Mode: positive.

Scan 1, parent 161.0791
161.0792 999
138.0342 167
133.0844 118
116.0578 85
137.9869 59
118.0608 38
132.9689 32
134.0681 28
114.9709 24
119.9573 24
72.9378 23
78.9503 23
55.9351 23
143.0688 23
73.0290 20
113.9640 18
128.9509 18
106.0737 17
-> Composition C10H10NO+; not identified further. What was isolated is the M+1 isotope of that ion. RT = 38 s

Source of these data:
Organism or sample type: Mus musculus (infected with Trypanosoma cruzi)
Instrument: Q Exactive
Run details: material: blood plasma; treatment: vehicle; extract: methanol (100%); latitude and longitude as deposited: 35.19 N, 97.44 W; health: acute Chagas disease; method: polar C18, positive mode, Q Exactive
Study: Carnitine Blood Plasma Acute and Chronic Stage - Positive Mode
